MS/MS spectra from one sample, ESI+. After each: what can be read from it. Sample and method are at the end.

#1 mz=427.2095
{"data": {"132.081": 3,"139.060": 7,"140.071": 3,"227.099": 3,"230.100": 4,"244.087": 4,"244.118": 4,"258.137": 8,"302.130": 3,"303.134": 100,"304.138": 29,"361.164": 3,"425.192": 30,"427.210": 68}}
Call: Unknown. RT 2.8 min.

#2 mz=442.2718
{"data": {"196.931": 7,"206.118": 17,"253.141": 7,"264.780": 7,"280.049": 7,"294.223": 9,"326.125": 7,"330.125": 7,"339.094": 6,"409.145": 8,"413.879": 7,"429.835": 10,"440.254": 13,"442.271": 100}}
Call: Tentative composition C25H36N3O4+. This scan alone may not settle the call. RT 2.6 min.

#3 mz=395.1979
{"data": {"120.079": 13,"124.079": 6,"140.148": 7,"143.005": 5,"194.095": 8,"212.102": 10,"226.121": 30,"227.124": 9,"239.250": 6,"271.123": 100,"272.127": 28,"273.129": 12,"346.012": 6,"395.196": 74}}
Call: Tentative composition C23H27N2O4+. This scan alone may not settle the call. RT 2.9 min.

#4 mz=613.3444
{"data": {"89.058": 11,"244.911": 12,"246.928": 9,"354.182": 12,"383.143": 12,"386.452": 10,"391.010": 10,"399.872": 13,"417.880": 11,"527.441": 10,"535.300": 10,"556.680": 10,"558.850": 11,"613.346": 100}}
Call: Tentative composition C26H54NaO14+. This ion alone may not settle the call. RT 2.8 min.

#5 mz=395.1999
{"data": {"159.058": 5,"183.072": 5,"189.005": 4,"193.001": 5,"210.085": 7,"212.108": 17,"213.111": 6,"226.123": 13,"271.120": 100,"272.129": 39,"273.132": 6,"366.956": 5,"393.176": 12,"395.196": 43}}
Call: Tentative composition C23H27N2O4+. This scan alone may not settle the call. RT 3.0 min.
Assigned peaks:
  212.108 = C14H14NO+ (C9H13NO3 lost)
  226.123 = C15H16NO+ (C8H11NO3 lost)
  272.129 = C16H18NO3+ (C7H9NO lost)
  395.196 = C23H27N2O4+ precursor

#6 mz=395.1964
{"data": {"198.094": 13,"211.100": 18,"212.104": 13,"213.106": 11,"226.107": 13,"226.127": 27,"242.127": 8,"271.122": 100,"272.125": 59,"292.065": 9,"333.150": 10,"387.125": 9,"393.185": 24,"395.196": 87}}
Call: Tentative composition C23H27N2O4+. RT 2.9 min.
Assigned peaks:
  226.107 = C11H16NO4+ (C12H11N lost)
  333.150 = C22H21O3+ (CH6N2O lost)
  395.196 = C23H27N2O4+ precursor

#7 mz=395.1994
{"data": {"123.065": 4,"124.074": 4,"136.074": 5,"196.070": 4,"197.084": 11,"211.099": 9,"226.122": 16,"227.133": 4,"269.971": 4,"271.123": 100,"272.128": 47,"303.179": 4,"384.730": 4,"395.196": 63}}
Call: Tentative composition C23H27N2O4+. This scan alone may not settle the call. RT 2.9 min.
Assigned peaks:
  136.074 = C8H10NO+
  226.122 = C15H16NO+ (C8H11NO3 lost)
  395.196 = C23H27N2O4+ precursor

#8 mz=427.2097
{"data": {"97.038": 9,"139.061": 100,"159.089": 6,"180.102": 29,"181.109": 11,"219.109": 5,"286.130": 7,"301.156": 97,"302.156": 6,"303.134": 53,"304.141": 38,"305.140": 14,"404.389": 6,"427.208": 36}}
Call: Unassigned. RT 2.9 min.

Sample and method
Sample origin: Homo sapiens
MS platform: impact
Sample: material: feces; extract: ethanol-water (9:1); method: C18 reverse phase, ESI positive, Maxis Impact HD; time: day 12; clinical group: healthy
Study: Malawi Legume Study
Repository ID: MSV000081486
